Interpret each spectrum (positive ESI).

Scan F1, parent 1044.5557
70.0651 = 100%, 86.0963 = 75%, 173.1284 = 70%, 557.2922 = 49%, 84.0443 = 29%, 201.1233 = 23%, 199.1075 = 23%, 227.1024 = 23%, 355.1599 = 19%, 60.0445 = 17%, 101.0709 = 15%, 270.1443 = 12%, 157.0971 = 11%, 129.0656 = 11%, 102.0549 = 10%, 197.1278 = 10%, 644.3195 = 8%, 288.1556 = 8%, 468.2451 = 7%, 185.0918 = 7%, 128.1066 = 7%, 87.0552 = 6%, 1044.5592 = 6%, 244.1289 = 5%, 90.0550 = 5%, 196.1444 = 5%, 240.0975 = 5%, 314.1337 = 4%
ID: Fragments with one fitting formula: 173.1284 C8H17N2O2+, 157.0971 C7H13N2O2+, 129.0656 C5H9N2O2+, 128.1066 C7H14NO+, 102.0549 C4H8NO2+, 101.0709 C4H9N2O+, 90.0550 C3H8NO2+, 87.0552 C3H7N2O+, 86.0963 C5H12N+, 84.0443 C4H6NO+, 70.0651 C4H8N+, 60.0445 C2H6NO+. Eluted at 4.4 min.

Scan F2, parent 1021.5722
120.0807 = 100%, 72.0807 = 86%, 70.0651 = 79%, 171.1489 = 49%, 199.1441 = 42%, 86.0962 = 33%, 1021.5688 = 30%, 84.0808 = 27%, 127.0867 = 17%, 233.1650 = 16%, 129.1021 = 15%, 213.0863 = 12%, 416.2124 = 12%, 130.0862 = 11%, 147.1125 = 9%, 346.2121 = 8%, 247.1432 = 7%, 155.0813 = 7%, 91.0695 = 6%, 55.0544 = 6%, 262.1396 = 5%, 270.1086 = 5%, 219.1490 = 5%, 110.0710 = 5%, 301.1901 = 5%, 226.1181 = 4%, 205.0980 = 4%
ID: Fragments with one fitting formula: 171.1489 C9H19N2O+, 155.0813 C7H11N2O2+, 147.1125 C6H15N2O2+, 130.0862 C6H12NO2+, 129.1021 C6H13N2O+, 127.0867 C6H11N2O+, 120.0807 C8H10N+, 110.0710 C5H8N3+, 86.0962 C5H12N+, 84.0808 C5H10N+, 72.0807 C4H10N+, 70.0651 C4H8N+, 55.0544 C4H7+. Eluted at 4.5 min.

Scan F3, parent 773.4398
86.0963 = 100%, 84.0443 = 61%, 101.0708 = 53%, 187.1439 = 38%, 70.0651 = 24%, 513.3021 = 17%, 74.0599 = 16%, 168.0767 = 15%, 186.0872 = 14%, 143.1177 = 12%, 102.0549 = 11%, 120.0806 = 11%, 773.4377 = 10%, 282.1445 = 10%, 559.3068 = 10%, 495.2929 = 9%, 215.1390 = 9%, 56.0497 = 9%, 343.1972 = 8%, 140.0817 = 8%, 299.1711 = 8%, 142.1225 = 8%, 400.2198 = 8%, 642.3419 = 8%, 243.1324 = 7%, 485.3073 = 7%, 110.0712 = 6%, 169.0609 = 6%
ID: Fragments with one fitting formula: 169.0609 C7H9N2O3+, 168.0767 C7H10N3O2+, 143.1177 C7H15N2O+, 142.1225 C8H16NO+, 140.0817 C6H10N3O+, 120.0806 C8H10N+, 110.0712 C5H8N3+, 102.0549 C4H8NO2+, 101.0708 C4H9N2O+, 86.0963 C5H12N+, 84.0443 C4H6NO+, 74.0599 C3H8NO+, 70.0651 C4H8N+, 56.0497 C3H6N+. Eluted at 4.5 min.

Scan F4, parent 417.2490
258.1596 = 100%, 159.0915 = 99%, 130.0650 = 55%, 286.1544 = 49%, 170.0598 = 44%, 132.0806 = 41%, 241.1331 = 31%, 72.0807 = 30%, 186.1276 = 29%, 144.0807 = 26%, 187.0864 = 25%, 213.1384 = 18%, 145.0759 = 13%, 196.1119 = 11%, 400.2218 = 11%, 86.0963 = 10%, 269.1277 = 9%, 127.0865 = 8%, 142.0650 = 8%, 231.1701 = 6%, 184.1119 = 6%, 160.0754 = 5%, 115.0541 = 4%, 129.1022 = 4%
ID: Tentatively CCC(C)C(NC(=O)C(NC(=O)C(N)Cc1c[nH]c2ccccc12)C(C)C)C(=O)O or a related isomer (C22H32N4O4, [M+H]+). Estimated probability 0.52. Eluted at 4.5 min.
Fragment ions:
72.0807 C4H10N+
86.0963 C5H12N+
115.0541 C9H7+
127.0865 C6H11N2O+
129.1022 C6H13N2O+
130.0650 C9H8N+
132.0806 C9H10N+
142.0650 C10H8N+
144.0807 C10H10N+
145.0759 C9H9N2+
159.0915 C10H11N2+
160.0754 C10H10NO+
170.0598 C11H8NO+
184.1119 C13H14N+
186.1276 C13H16N+
187.0864 C11H11N2O+
196.1119 C14H14N+
213.1384 C14H17N2+
231.1701 C11H23N2O3+
241.1331 C15H17N2O+
258.1596 C15H20N3O+
269.1277 C16H17N2O2+
286.1544 C16H20N3O2+
400.2218 C22H30N3O4+
Candidates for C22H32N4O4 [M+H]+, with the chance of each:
CCC(C)C(NC(=O)C(NC(=O)C(N)Cc1c[nH]c2ccccc12)C(C)C)C(=O)O (0.37)
CC(C)CC(NC(=O)C(NC(=O)C(N)Cc1c[nH]c2ccccc12)C(C)C)C(=O)O (0.17)
none of these (0.46)

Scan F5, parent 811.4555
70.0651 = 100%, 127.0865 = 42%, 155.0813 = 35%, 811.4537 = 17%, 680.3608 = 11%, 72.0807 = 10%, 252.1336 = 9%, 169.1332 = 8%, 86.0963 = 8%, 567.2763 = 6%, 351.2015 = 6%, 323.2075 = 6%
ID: Ion formula probably C37H63N8O12+. Estimated probability 0.65. Eluted at 4.5 min.
Fragment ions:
70.0651 C4H8N+
72.0807 C4H10N+
86.0963 C5H12N+
127.0865 C6H11N2O+
155.0813 C7H11N2O2+
169.1332 C9H17N2O+
252.1336 C12H18N3O3+
323.2075 C16H27N4O3+
567.2763 C25H39N6O9+
680.3608 C31H50N7O10+
811.4537 C37H63N8O12+ precursor

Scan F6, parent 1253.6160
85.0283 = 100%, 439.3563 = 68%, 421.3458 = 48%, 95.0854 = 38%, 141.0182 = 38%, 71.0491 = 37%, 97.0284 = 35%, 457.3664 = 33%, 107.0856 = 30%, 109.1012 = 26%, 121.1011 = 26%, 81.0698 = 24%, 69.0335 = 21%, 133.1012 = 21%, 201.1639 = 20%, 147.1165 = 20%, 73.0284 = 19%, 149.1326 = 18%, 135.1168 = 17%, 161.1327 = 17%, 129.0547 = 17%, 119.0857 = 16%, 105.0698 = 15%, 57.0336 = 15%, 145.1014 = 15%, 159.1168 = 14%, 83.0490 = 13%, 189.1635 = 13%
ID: Tentatively CC1OC(OC2C(OC3CCC4(C)C(CCC5(C)C4CC=C4C6CC(C)(CO)CCC6(C(=O)OC6OC(COC7OC(CO)C(O)C(O)C7O)C(O)C(O)C6OC6OC(CO)C(O)C(O)C6O)CCC45C)C3(C)CO)OCC(O)C2O)C(O)C(O)C1O or a related isomer (C59H96O28, [M+H]+). Likely class: Prenol lipids. Estimated probability 0.52. Eluted at 4.4 min.
Fragment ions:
57.0336 C3H5O+
69.0335 C4H5O+
71.0491 C4H7O+
73.0284 C3H5O2+
81.0698 C6H9+
83.0490 C5H7O+
85.0283 C4H5O2+
95.0854 C7H11+
97.0284 C5H5O2+
105.0698 C8H9+
107.0856 C8H11+
109.1012 C8H13+
119.0857 C9H11+
121.1011 C9H13+
129.0547 C6H9O3+
133.1012 C10H13+
135.1168 C10H15+
141.0182 C6H5O4+
145.1014 C11H13+
147.1165 C11H15+
149.1326 C11H17+
159.1168 C12H15+
161.1327 C12H17+
189.1635 C14H21+
201.1639 C15H21+
421.3458 C30H45O+
439.3563 C30H47O2+
457.3664 C30H49O3+

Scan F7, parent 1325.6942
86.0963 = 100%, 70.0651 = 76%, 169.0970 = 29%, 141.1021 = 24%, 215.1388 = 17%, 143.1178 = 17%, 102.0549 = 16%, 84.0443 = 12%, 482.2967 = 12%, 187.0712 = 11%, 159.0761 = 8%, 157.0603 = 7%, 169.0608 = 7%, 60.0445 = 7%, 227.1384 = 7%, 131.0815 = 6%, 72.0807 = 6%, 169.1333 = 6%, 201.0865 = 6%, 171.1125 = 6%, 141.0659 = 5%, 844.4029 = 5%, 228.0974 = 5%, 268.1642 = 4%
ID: Fragments with one fitting formula: 171.1125 C8H15N2O2+, 169.1333 C9H17N2O+, 169.0970 C8H13N2O2+, 169.0608 C7H9N2O3+, 159.0761 C6H11N2O3+, 157.0603 C6H9N2O3+, 143.1178 C7H15N2O+, 141.1021 C7H13N2O+, 141.0659 C6H9N2O2+, 131.0815 C5H11N2O2+, 102.0549 C4H8NO2+, 86.0963 C5H12N+, 84.0443 C4H6NO+, 72.0807 C4H10N+, 70.0651 C4H8N+, 60.0445 C2H6NO+. Eluted at 4.5 min.

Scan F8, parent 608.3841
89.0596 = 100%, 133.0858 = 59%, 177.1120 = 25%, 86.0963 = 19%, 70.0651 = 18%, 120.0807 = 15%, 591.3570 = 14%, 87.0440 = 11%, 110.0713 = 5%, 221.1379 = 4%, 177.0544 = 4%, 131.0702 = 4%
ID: Likely HO-PEG13-OH, OCCOCCOCCOCCOCCOCCOCCOCCOCCOCCOCCOCCOCCO (C26H54O14, [M+NH4]+). Likely class: Organooxygen compounds. Estimated probability 0.84. Eluted at 4.4 min.
Fragment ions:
87.0440 C4H7O2+
89.0596 C4H9O2+ (piece *CCOCCO)
131.0702 C6H11O3+
133.0858 C6H13O3+ (piece *CCOCCOCCO)
177.0544 C10H9O3+
177.1120 C8H17O4+ (piece *CCOCCOCCOCCO)
221.1379 C10H21O5+ (piece *CCOCCOCCOCCOCCO)
591.3570 C26H55O14+
Candidates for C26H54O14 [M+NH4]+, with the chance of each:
HO-PEG13-OH, OCCOCCOCCOCCOCCOCCOCCOCCOCCOCCOCCOCCOCCO (0.84)
none of these (0.16)

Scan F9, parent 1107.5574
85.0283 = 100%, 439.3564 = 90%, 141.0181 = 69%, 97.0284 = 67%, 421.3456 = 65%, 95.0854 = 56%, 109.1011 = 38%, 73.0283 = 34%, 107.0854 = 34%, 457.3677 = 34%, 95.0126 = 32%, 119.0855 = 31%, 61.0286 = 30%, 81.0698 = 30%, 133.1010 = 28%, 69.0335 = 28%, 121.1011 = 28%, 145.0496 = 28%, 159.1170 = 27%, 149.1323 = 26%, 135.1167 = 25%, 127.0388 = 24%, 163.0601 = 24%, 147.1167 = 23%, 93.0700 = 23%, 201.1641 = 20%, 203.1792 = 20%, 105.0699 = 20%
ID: Fragments with one fitting formula: 163.0601 C6H11O5+, 159.1170 C12H15+, 149.1323 C11H17+, 147.1167 C11H15+, 145.0496 C6H9O4+, 141.0181 C6H5O4+, 135.1167 C10H15+, 133.1010 C10H13+, 127.0388 C6H7O3+, 121.1011 C9H13+, 119.0855 C9H11+, 109.1011 C8H13+, 107.0854 C8H11+, 105.0699 C8H9+, 97.0284 C5H5O2+, 95.0854 C7H11+, 95.0126 C5H3O2+, 93.0700 C7H9+, 85.0283 C4H5O2+, 81.0698 C6H9+, 73.0283 C3H5O2+, 69.0335 C4H5O+, 61.0286 C2H5O2+. Eluted at 4.5 min.

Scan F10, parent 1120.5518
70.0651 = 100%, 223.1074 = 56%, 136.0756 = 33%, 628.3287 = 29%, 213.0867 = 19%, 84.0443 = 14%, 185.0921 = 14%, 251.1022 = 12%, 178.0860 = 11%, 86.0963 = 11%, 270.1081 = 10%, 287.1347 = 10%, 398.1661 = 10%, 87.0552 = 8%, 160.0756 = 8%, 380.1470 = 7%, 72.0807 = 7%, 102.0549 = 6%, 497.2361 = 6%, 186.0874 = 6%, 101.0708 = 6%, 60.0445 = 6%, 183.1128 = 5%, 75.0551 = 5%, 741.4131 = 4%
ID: Fragments with one fitting formula: 136.0756 C8H10NO+, 102.0549 C4H8NO2+, 101.0708 C4H9N2O+, 87.0552 C3H7N2O+, 86.0963 C5H12N+, 84.0443 C4H6NO+, 72.0807 C4H10N+, 70.0651 C4H8N+, 60.0445 C2H6NO+. Eluted at 4.4 min.

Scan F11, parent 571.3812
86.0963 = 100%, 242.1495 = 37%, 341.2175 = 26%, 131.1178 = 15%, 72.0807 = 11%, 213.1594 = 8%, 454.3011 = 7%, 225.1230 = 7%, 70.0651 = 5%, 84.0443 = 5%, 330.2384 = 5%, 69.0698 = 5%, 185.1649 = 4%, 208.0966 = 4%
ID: Tentatively CCC(C)C(N)C(=O)NC(C(=O)NCC(=O)NC(C)C(=O)NC(C(=O)NC(C(=O)O)C(C)C)C(C)C)C(C)CC or a related isomer (C27H50N6O7, [M+H]+). Estimated probability 0.51. Eluted at 4.4 min.
Fragment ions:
69.0698 C5H9+
70.0651 C4H8N+
72.0807 C4H10N+
84.0443 C4H6NO+
86.0963 C5H12N+
131.1178 C6H15N2O+
185.1649 C10H21N2O+
208.0966 C11H14NO3+
213.1594 C11H21N2O2+
225.1230 C11H17N2O3+
242.1495 C11H20N3O3+
330.2384 C16H32N3O4+
341.2175 C16H29N4O4+
454.3011 C22H40N5O5+

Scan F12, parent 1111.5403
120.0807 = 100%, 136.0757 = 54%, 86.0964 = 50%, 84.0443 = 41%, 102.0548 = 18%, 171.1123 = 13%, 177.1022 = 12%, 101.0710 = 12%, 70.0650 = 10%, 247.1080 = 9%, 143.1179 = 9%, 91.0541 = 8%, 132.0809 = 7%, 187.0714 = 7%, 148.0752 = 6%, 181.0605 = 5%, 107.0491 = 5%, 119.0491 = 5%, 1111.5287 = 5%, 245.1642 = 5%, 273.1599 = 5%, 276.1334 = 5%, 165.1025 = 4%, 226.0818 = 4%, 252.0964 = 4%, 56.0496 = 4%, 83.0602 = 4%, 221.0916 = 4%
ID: Fragments with one fitting formula: 171.1123 C8H15N2O2+, 143.1179 C7H15N2O+, 136.0757 C8H10NO+, 132.0809 C9H10N+, 120.0807 C8H10N+, 107.0491 C7H7O+, 102.0548 C4H8NO2+, 101.0710 C4H9N2O+, 91.0541 C7H7+, 86.0964 C5H12N+, 84.0443 C4H6NO+, 70.0650 C4H8N+. Eluted at 4.4 min.

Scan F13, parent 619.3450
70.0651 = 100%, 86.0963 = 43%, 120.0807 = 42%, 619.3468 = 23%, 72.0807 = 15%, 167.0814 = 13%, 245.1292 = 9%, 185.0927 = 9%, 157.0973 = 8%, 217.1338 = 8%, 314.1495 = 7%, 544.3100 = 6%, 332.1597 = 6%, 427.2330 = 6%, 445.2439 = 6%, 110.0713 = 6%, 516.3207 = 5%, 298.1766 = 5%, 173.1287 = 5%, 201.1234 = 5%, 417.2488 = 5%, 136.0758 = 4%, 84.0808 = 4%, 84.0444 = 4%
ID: Ion C30H47N6O8+, likely [M+H]+ of C30H46N6O8; structure open. Estimated probability 0.74. Eluted at 4.4 min.
Fragment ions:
70.0651 C4H8N+
72.0807 C4H10N+
84.0444 C4H6NO+
84.0808 C5H10N+
86.0963 C5H12N+
110.0713 C5H8N3+
120.0807 C8H10N+
136.0758 C8H10NO+
157.0973 C7H13N2O2+
167.0814 C8H11N2O2+
173.1287 C8H17N2O2+
185.0927 C8H13N2O3+
201.1234 C9H17N2O3+
217.1338 C13H17N2O+
245.1292 C14H17N2O2+
298.1766 C14H24N3O4+
314.1495 C17H20N3O3+
332.1597 C17H22N3O4+
445.2439 C23H33N4O5+
619.3468 C30H47N6O8+ precursor
Candidates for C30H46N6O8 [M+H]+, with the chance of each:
CC(C)CC(NC(=O)C(CO)NC(=O)C1CCCN1C(=O)C(N)Cc1ccccc1)C(=O)NC(C(=O)NCC(=O)O)C(C)C (in silico) (0.10)
CCC(C)C(NC(=O)C(CO)NC(=O)C1CCCN1C(=O)C(N)Cc1ccccc1)C(=O)NC(C(=O)NCC(=O)O)C(C)C (in silico) (0.03)
none of these (0.87)

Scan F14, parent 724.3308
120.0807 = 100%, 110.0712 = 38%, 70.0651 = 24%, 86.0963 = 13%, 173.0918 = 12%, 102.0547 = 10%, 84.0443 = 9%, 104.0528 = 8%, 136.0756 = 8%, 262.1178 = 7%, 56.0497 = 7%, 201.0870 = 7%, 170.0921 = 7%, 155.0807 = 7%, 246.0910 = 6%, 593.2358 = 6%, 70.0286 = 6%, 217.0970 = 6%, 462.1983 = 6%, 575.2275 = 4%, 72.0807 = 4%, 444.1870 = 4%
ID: Fragments with one fitting formula: 173.0918 C7H13N2O3+, 170.0921 C7H12N3O2+, 136.0756 C8H10NO+, 120.0807 C8H10N+, 110.0712 C5H8N3+, 102.0547 C4H8NO2+, 86.0963 C5H12N+, 84.0443 C4H6NO+, 70.0651 C4H8N+, 70.0286 C3H4NO+, 56.0497 C3H6N+. Eluted at 4.4 min.

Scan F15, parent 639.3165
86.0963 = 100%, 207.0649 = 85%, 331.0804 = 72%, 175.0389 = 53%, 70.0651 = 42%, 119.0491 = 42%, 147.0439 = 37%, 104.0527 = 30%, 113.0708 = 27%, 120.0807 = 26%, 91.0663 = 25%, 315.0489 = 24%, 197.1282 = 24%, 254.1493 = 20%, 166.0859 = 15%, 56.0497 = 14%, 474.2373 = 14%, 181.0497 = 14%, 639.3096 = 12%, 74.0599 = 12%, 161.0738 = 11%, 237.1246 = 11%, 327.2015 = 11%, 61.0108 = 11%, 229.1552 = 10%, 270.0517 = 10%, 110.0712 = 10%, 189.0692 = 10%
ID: Ion C29H47N6O8S+, likely [M+H]+ of C29H46N6O8S; structure open. Estimated probability 0.72. Eluted at 4.4 min.
Fragment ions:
56.0497 C3H6N+
61.0108 C2H5S+
70.0651 C4H8N+
74.0599 C3H8NO+
86.0963 C5H12N+
104.0527 C4H10NS+
110.0712 C5H8N3+
113.0708 C5H9N2O+
119.0491 C8H7O+
120.0807 C8H10N+
161.0738 C6H13N2OS+
166.0859 C9H12NO2+
197.1282 C10H17N2O2+
229.1552 C11H21N2O3+
254.1493 C12H20N3O3+
315.0489 C16H11O7+
639.3096 C29H47N6O8S+ precursor

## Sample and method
Species: Mus musculus
MS platform: Q Exactive
Study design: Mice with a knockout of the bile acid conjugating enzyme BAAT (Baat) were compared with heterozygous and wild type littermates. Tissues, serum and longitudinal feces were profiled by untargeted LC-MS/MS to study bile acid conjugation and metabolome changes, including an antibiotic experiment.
Sample metadata: extract: 70% methanol; material: cecum
Dataset: BAAT knockout mouse metabolome
Tags: Mouse, bile acid, BAAT
